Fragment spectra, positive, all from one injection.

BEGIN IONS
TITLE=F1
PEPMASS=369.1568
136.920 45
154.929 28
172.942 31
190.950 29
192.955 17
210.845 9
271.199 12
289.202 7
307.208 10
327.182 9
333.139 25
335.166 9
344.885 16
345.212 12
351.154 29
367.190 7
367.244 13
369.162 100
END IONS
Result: Mass differences fit H2S to 335.166, SO3 to 289.202. No confident formula. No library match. Retention 6.1 min.

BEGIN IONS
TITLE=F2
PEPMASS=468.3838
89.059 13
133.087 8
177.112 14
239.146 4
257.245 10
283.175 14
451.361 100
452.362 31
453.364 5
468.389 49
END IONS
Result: [M+NH4]+ of C24H50O7; a weak lead is Hexaethylene glycol monododecyl ether, CCCCCCCCCCCCOCCOCCOCCOCCOCCOCCO or something close to it. Retention 6.6 min.
Chance of each structure for C24H50O7 [M+NH4]+: 70% Hexaethylene glycol monododecyl ether, CCCCCCCCCCCCOCCOCCOCCOCCOCCOCCO | 30% other
Peaks: m/z 257.245 C16H33O2+ | m/z 283.175 C12H27O7+ | m/z 451.361 C24H51O7+ | m/z 468.389 precursor

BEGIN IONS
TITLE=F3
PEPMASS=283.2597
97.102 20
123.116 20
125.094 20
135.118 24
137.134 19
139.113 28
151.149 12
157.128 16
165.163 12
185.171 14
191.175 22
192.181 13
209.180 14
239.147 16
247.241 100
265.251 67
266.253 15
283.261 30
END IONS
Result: The ion is C18H35O2+. This scan alone may not settle the call. Retention 7.7 min.
Chance of each structure for C18H34O2 [M+H]+: 8% 5-tetradecyloxolan-2-one, CCCCCCCCCCCCCCC1CCC(=O)O1 | 4% 13-hexyl-oxacyclotridecan-2-one, CCCCCCC1CCCCCCCCCCC(=O)O1 | 88% other
Peaks: m/z 97.102 C7H13+ | m/z 123.116 C9H15+ | m/z 125.094 C8H13O+ | m/z 135.118 C10H15+ | m/z 137.134 C10H17+ | m/z 139.113 C9H15O+ | m/z 151.149 C11H19+ | m/z 165.163 C12H21+ | m/z 247.241 C18H31+ | m/z 265.251 C18H33O+ | m/z 283.261 precursor

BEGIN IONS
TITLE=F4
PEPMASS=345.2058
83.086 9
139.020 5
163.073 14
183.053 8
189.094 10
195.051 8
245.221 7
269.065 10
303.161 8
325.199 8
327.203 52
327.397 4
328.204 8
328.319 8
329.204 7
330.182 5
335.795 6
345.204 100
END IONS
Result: Mass differences fit HF to 325.199, C3H6 to 303.161. By mass alone: 83.086 C6H11+. No confident formula. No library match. Retention 6.1 min.

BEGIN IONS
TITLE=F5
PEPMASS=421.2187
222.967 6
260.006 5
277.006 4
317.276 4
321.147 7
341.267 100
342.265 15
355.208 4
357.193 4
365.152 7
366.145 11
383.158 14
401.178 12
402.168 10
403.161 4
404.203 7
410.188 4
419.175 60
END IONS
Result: Best ion formula, uncertain: C18H38NaO7S+. This scan alone may not settle the call. Retention 6.1 min.

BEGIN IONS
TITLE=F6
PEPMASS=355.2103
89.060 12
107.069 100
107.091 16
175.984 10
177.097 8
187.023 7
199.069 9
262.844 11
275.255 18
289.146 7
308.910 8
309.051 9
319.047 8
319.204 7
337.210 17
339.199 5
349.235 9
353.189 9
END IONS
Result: Mass differences fit SO3 to 275.255. By mass alone: 107.069 C4H11O3+, 89.060 C4H9O2+. No confident formula. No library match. Retention 6.1 min.

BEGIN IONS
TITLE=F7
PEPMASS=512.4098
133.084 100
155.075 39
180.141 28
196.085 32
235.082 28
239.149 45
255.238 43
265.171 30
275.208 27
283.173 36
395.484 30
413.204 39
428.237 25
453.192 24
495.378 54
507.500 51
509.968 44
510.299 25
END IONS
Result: The ion is C26H58NO8+. This scan alone may not settle the call. Much of the strong signal is not assigned to this ion. Retention 6.7 min.

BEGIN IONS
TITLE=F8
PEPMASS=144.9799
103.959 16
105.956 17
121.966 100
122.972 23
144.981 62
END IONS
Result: Reads as inorganic or metal-containing ion. Retention 8.4 min.

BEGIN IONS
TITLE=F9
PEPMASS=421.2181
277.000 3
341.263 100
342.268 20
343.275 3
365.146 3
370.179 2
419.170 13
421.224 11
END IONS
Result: Best ion formula, uncertain: C18H38NaO7S+. This scan alone may not settle the call. Retention 6.1 min.
Chance of each structure for C18H38O7S [M+Na]+: 38% 2-[2-(2-dodecoxyethoxy)ethoxy]ethyl hydrogen sulfate, CCCCCCCCCCCCOCCOCCOCCOS(=O)(=O)O | 62% other
Peaks: m/z 341.263 C18H38NaO4+ | m/z 421.224 precursor

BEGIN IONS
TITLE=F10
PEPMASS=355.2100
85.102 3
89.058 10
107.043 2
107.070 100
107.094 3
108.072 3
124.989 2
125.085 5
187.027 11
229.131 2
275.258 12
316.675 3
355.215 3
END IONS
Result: Likely 2-(2-dodecoxyethoxy)ethyl hydrogen sulfate, CCCCCCCCCCCCOCCOCCOS(=O)(=O)O or a close isomer (C16H34O6S, [M+H]+). Retention 6.0 min.
Chance of each structure for C16H34O6S [M+H]+: 74% 2-(2-dodecoxyethoxy)ethyl hydrogen sulfate, CCCCCCCCCCCCOCCOCCOS(=O)(=O)O | 26% other
Peaks: m/z 89.058 C4H9O2+ | m/z 107.070 C4H11O3+ | m/z 187.027 C4H11O6S+ | m/z 275.258 C16H35O3+ | m/z 355.215 precursor

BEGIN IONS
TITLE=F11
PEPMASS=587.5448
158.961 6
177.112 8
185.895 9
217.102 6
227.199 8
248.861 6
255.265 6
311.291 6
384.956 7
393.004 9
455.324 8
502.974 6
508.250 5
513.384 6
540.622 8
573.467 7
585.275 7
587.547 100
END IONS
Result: Best ion formula, uncertain: C36H72N2NaO2+. Another ion of the same compound would help confirm this. Retention 8.6 min.

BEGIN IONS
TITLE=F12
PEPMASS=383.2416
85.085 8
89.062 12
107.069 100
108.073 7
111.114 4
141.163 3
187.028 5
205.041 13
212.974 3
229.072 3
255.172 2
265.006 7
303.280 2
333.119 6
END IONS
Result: [M+H]+ of C18H38O6S; a weak lead is 2-(2-tetradecoxyethoxy)ethyl hydrogen sulfate, CCCCCCCCCCCCCCOCCOCCOS(=O)(=O)O or something close to it. Likely class: Organic sulfuric acids and derivatives. This scan alone may not settle the call. Retention 6.8 min.
Chance of each structure for C18H38O6S [M+H]+: 62% 2-(2-tetradecoxyethoxy)ethyl hydrogen sulfate, CCCCCCCCCCCCCCOCCOCCOS(=O)(=O)O | 38% other
Peaks: m/z 89.062 C4H9O2+ | m/z 107.069 C4H11O3+ | m/z 187.028 C4H11O6S+

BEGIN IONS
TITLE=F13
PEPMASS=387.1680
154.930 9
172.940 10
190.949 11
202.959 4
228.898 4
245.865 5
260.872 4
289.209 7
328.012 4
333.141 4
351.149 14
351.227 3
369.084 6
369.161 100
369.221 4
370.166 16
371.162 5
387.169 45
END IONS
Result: Mass differences fit H2O to 369.161, 2 H2O to 351.149. Tentative formulas, best first: C17H28N2O6P+ (score 0.59, explains 52%); C15H31O9S+ (score 0.17, explains 53%). Top candidate: [M+H]+ of C17H27N2O6P. Under C17H28N2O6P+: main product ions: 369.161 C17H26N2O5P+, 351.149 C17H24N2O4P+, 190.949 C3N2O6P+. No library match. Retention 6.2 min.

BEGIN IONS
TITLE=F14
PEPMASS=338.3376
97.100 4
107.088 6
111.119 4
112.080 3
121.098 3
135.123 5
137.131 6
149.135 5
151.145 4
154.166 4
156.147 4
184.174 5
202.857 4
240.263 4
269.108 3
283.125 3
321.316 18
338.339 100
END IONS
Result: By mass alone: 111.119 C8H15+, 97.100 C7H13+. No confident formula. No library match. Retention 8.4 min.

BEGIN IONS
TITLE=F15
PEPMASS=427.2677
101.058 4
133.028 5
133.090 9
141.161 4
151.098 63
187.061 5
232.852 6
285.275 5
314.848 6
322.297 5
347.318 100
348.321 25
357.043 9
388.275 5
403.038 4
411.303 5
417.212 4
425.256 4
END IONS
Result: [M+H]+ of C20H42O7S; a weak lead is 2-[2-(2-tetradecoxyethoxy)ethoxy]ethyl hydrogen sulfate, CCCCCCCCCCCCCCOCCOCCOCCOS(=O)(=O)O or something close to it. Likely class: Organic sulfuric acids and derivatives. This scan alone may not settle the call. Retention 7.1 min.
Chance of each structure for C20H42O7S [M+H]+: 54% 2-[2-(2-tetradecoxyethoxy)ethoxy]ethyl hydrogen sulfate, CCCCCCCCCCCCCCOCCOCCOCCOS(=O)(=O)O | 46% other
Peaks: m/z 133.028 C8H5O2+ | m/z 151.098 C6H15O4+ | m/z 187.061 C8H11O5+ | m/z 347.318 C20H43O4+

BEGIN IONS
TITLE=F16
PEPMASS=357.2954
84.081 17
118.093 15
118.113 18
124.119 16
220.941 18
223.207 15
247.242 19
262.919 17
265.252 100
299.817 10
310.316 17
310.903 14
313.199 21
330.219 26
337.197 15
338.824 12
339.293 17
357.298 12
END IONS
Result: By mass alone: 84.081 C5H10N+. Commonly read as 84.081 (lysine or pipecolate immonium), though other structures fit. No confident formula. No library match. Retention 7.4 min.

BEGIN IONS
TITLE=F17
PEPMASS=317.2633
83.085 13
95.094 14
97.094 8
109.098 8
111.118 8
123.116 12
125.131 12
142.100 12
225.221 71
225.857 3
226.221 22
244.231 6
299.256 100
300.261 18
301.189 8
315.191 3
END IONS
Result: By mass alone: 111.118 C8H15+, 83.085 C6H11+. No confident formula. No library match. Retention 6.8 min.

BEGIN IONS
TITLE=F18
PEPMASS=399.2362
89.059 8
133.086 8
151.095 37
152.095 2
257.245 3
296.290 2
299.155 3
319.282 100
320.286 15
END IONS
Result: [M+H]+ of C18H38O7S; a weak lead is 2-[2-(2-dodecoxyethoxy)ethoxy]ethyl hydrogen sulfate, CCCCCCCCCCCCOCCOCCOCCOS(=O)(=O)O or something close to it. Likely class: Organic sulfuric acids and derivatives. Retention 6.1 min.
Chance of each structure for C18H38O7S [M+H]+: 56% 2-[2-(2-dodecoxyethoxy)ethoxy]ethyl hydrogen sulfate, CCCCCCCCCCCCOCCOCCOCCOS(=O)(=O)O | 44% other
Peaks: m/z 89.059 C4H9O2+ | m/z 133.086 C6H13O3+ | m/z 151.095 C6H15O4+ | m/z 319.282 C18H39O4+

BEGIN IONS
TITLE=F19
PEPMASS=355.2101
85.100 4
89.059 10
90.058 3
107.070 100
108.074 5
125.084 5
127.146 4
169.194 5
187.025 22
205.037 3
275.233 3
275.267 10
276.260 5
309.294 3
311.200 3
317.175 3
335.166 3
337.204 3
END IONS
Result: Likely 2-(2-dodecoxyethoxy)ethyl hydrogen sulfate, CCCCCCCCCCCCOCCOCCOS(=O)(=O)O or a close isomer (C16H34O6S, [M+H]+). Retention 6.0 min.
Chance of each structure for C16H34O6S [M+H]+: 72% 2-(2-dodecoxyethoxy)ethyl hydrogen sulfate, CCCCCCCCCCCCOCCOCCOS(=O)(=O)O | 28% other
Peaks: m/z 89.059 C4H9O2+ | m/z 107.070 C4H11O3+ | m/z 169.194 C12H25+

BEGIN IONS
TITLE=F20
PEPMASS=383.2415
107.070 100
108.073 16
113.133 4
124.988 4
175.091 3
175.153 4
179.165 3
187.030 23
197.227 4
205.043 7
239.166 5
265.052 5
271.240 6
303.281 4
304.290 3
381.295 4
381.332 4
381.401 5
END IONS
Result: [M+H]+ of C18H38O6S; a weak lead is 2-(2-tetradecoxyethoxy)ethyl hydrogen sulfate, CCCCCCCCCCCCCCOCCOCCOS(=O)(=O)O or something close to it. This scan alone may not settle the call. Retention 6.9 min.
Chance of each structure for C18H38O6S [M+H]+: 53% 2-(2-tetradecoxyethoxy)ethyl hydrogen sulfate, CCCCCCCCCCCCCCOCCOCCOS(=O)(=O)O | 47% other
Peaks: m/z 107.070 C4H11O3+ | m/z 175.153 C10H23S+ | m/z 197.227 C14H29+

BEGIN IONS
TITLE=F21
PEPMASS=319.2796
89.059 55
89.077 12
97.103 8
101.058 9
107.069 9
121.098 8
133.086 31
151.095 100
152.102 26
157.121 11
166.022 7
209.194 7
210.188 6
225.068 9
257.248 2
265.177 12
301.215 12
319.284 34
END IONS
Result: By mass alone: 107.069 C4H11O3+, 89.059 C4H9O2+. Commonly read as 89.059 (polyethylene glycol unit), though other structures fit. No confident formula. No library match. Retention 6.1 min.

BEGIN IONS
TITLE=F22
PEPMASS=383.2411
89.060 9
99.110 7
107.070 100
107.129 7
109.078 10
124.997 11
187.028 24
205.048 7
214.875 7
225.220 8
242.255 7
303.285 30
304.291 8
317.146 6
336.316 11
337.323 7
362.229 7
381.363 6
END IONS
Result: Mass differences fit SO3 to 303.285. By mass alone: 109.078 C6H9N2+, 107.070 C4H11O3+, 89.060 C4H9O2+. No confident formula. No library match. Retention 6.9 min.

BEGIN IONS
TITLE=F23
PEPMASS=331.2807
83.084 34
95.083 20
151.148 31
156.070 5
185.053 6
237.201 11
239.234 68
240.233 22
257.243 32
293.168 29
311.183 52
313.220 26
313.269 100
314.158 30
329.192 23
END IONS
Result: Best ion formula, uncertain: C19H39O4+. This scan alone may not settle the call. Much of the strong signal is not assigned to this ion. Retention 7.1 min.

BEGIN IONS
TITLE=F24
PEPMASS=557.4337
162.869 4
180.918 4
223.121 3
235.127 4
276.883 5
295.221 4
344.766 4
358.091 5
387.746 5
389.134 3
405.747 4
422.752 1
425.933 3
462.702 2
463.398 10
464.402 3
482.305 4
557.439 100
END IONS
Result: Best ion formula, uncertain: C30H62NaO7+. Another ion of the same compound would help confirm this. Retention 8.4 min.

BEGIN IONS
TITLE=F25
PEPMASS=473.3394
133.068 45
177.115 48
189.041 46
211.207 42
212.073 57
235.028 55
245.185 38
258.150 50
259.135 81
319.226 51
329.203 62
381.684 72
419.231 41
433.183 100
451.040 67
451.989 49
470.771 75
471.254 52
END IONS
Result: Best ion formula, uncertain: C24H50NaO7+. Another ion of the same compound would help confirm this. Much of the strong signal is not assigned to this ion. Retention 6.7 min.

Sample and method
Source: Homo sapiens
MS platform: maXis
Study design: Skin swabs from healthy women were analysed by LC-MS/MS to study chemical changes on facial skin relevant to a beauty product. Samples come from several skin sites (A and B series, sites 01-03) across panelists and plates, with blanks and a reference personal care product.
Sample metadata: clinical group: healthy; method: C18 reverse phase, ESI positive, maXis; material: facial skin swab; extract: ethanol-water 1:1
Dataset: Shiseido skin samples
MassIVE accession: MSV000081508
